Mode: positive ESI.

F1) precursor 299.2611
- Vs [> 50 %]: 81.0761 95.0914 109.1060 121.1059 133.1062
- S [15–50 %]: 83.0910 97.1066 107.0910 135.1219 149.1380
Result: Best ion formula, uncertain: C18H35O3+. A better scan would help confirm this. Some main peaks are unassigned, so the spectrum may be mixed. Retention time: 405 s.

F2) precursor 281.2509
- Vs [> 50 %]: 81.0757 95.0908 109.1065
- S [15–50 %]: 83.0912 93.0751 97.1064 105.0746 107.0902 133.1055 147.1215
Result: Composition C18H33O2+; not identified further. Some main peaks are unassigned, so the spectrum may be mixed. Retention time: 406 s.

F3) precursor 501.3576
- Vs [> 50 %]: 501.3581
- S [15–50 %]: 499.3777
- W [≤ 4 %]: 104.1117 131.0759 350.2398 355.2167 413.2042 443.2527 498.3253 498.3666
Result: Best ion formula, uncertain: C29H50NaO5+. Another ion of the same compound would help confirm this. Retention time: 408 s.

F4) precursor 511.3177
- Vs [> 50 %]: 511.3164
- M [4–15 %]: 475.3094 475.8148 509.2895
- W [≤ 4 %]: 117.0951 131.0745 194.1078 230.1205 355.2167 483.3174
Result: Composition C26H49NaO6P+; not identified further. Another ion of the same compound would help confirm this. Retention time: 412 s.

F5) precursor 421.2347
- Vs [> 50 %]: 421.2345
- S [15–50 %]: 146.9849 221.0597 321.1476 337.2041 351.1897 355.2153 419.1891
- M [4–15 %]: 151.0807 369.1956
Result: Tentatively Tri(butoxyethyl)phosphate, CCCCOCCOP(=O)(OCCOCCCC)OCCOCCCC (C18H39O7P, [M+Na]+). Retention time: 414 s.

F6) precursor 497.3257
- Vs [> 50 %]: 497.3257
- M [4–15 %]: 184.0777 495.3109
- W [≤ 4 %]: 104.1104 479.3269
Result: Best ion formula, uncertain: C29H46NaO5+. A better scan would help confirm this. Retention time: 414 s.

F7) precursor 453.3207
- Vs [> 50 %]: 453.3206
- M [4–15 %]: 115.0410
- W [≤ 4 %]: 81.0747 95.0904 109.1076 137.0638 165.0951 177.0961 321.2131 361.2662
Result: Composition C24H46NaO6+; not identified further. A better scan would help confirm this. Retention time: 414 s.

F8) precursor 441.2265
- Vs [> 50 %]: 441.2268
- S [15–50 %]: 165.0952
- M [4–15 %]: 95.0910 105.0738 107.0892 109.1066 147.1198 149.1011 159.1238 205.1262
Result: Composition C24H34NaO6+; not identified further. A better scan would help confirm this. Retention time: 417 s.

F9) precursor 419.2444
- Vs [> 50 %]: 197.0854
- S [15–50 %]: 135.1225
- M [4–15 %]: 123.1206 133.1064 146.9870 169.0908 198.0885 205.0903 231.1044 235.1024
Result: Best ion formula, uncertain: C24H35O6+. A better scan would help confirm this. Some main peaks are unassigned, so the spectrum may be mixed. Retention time: 418 s.

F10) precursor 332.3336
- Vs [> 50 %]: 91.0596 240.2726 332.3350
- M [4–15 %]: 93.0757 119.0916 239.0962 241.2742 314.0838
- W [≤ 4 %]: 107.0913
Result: Composition C23H42N+; not identified further. A better scan would help confirm this. Some main peaks are unassigned, so the spectrum may be mixed. Retention time: 424 s.

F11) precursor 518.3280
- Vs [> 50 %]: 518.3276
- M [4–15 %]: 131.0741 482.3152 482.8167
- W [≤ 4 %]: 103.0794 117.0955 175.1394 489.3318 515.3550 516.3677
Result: Best ion formula, uncertain: C26H49NO7P+. A better scan would help confirm this. Retention time: 424 s.

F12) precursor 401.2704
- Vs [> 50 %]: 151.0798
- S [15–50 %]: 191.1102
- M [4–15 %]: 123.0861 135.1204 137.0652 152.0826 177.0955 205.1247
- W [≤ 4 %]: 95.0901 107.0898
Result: Best ion formula, uncertain: C25H37O4+. A better scan would help confirm this. Some main peaks are unassigned, so the spectrum may be mixed. Retention time: 429 s.

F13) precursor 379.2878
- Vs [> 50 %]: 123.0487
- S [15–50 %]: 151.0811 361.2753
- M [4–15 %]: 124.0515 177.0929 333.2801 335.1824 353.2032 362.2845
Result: Ion C23H39O4+, likely [M+H]+ of C23H38O4; structure open. Some main peaks are unassigned, so the spectrum may be mixed. Retention time: 432 s.

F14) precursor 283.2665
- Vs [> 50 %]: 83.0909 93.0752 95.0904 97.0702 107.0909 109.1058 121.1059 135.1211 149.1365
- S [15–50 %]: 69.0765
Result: Best ion formula, uncertain: C18H35O2+. A better scan would help confirm this. Some main peaks are unassigned, so the spectrum may be mixed. Retention time: 434 s.

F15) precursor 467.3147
- Vs [> 50 %]: 467.3150 [C28H44NaO4+ precursor]
- M [4–15 %]: 317.2492
- W [≤ 4 %]: 151.0801 152.0826 155.0189 173.0611 [C11H9O2+] 318.2504 357.2324 465.2324 465.2997
Result: Best ion formula, uncertain: C28H44NaO4+. A better scan would help confirm this. Retention time: 434 s.

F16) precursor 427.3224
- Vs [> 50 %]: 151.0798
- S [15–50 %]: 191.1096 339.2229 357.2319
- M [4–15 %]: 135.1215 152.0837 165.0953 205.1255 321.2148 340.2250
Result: Ion C28H43O3+, likely [M+H]+ of C28H42O3; structure open. Some main peaks are unassigned, so the spectrum may be mixed. Retention time: 435 s.

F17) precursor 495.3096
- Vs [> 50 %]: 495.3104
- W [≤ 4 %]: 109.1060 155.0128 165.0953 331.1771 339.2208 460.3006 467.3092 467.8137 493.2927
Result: Composition C24H48O8P+; not identified further. A better scan would help confirm this. Retention time: 435 s.

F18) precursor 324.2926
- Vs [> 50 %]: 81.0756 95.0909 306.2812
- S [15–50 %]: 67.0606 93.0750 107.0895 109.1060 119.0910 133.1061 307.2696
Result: Best ion formula, uncertain: C20H38NO2+. A better scan would help confirm this. Some main peaks are unassigned, so the spectrum may be mixed. Retention time: 437 s.

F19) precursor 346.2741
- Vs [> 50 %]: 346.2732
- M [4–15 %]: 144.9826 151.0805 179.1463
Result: Best ion formula, uncertain: C22H36NO2+. A better scan would help confirm this. Retention time: 437 s.

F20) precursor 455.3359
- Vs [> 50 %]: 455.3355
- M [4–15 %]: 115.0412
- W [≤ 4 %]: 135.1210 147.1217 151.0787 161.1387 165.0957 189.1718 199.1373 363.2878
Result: Composition C24H48NaO6+; not identified further. A better scan would help confirm this. Retention time: 439 s.

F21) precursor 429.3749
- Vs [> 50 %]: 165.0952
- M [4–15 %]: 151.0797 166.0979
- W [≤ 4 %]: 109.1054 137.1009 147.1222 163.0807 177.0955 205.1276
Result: Best ion formula, uncertain: C29H49O2+. A better scan would help confirm this. Some main peaks are unassigned, so the spectrum may be mixed. Retention time: 447 s.

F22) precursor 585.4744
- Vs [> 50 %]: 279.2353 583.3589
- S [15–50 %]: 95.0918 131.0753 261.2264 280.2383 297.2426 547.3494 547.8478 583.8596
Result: Best ion formula, uncertain: C34H65O7+. A better scan would help confirm this. Some main peaks are unassigned, so the spectrum may be mixed. Retention time: 451 s.

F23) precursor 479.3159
- Vs [> 50 %]: 479.3146 [C29H44NaO4+ precursor]
- M [4–15 %]: 165.0953 187.0416 [C11H7O3+] 395.2575
- W [≤ 4 %]: 119.0900 166.0983 327.1937 [C19H28NaO3+] 396.2654 461.2990
Result: Best ion formula, uncertain: C29H44NaO4+. A better scan would help confirm this. Retention time: 457 s.
Structure candidates for C29H44O4 [M+Na]+, most likely first: Callystatin A, CCC(C=CC1CC=CC(=O)O1)=CC(C)CC=CC(C)=CC(C)C(=O)C(C)C(O)C(C)CC 26% | COc1cc(C)c(OC)c(CC=C(C)CCC=C(C)CCCC(C)C(=O)CC2OC2(C)C)c1 4% | something else 70%

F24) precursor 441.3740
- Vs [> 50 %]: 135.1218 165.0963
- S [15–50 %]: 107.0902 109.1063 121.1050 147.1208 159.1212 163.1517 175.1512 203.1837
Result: Best ion formula, uncertain: C30H49O2+. Some main peaks are unassigned, so the spectrum may be mixed. Retention time: 457 s.

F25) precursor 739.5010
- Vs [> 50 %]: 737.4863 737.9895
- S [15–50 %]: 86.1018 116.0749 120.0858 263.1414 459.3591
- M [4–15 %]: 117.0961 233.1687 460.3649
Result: Best ion formula, uncertain: C42H67N4O7+. A better scan would help confirm this. Retention time: 473 s.

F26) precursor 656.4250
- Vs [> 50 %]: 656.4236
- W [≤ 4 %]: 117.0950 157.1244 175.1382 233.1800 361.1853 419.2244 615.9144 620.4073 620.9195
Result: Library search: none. No formula scored well. Neutral losses: 2 H2O to 620.4073. Low-mass fragments fit 157.1244 C9H17O2+. Retention time: 475 s.

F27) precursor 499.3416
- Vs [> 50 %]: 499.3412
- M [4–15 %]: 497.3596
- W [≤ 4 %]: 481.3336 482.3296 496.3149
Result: Best ion formula, uncertain: C29H48NaO5+. A better scan would help confirm this. Retention time: 485 s.

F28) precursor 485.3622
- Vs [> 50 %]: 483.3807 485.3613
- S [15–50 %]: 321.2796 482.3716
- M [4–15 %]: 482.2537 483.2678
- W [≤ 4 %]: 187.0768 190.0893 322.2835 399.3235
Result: Composition C29H50NaO4+; not identified further. Another ion of the same compound would help confirm this. Retention time: 486 s.

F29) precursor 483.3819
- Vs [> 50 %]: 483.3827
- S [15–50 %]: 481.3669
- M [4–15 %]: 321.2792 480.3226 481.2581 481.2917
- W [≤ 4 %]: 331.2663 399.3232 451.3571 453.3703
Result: Best ion formula, uncertain: C30H52NaO3+. A better scan would help confirm this. Retention time: 488 s.

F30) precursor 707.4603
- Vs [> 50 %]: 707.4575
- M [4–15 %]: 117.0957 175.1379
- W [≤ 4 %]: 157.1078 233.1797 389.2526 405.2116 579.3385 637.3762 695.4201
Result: Best ion formula, uncertain: C34H68NaO13+. A better scan would help confirm this. Retention time: 488 s.

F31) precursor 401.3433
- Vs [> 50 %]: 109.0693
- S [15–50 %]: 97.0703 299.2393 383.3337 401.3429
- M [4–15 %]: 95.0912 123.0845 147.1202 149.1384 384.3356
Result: Ion C27H45O2+, likely [M+H]+ of C27H44O2; structure open. Some main peaks are unassigned, so the spectrum may be mixed. Retention time: 490 s.

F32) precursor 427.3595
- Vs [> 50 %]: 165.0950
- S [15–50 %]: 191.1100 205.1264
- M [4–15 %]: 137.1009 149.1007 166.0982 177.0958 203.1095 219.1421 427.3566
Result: Best ion formula, uncertain: C29H47O2+. A better scan would help confirm this. Some main peaks are unassigned, so the spectrum may be mixed. Retention time: 496 s.

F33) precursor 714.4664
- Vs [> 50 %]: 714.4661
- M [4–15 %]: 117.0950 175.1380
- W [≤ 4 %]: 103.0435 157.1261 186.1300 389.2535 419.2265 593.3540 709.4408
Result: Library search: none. No formula scored well. Retention time: 499 s.

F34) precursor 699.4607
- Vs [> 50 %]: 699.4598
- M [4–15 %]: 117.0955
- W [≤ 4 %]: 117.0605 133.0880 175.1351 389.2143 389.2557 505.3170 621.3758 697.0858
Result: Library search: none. No formula scored well. Retention time: 517 s.

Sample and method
Species: Mus musculus
Acquired on: impact
Sample metadata: infection phase: post; latitude and longitude as deposited: 32.84 N, 117.26 W; health: Chagas disease (infected); material: feces; time: day 10 post-infection; method: LC-MS C18 positive ESI, maXis Impact; extract: 50% methanol; treatment: Trypanosoma cruzi infection (CL+Luc)
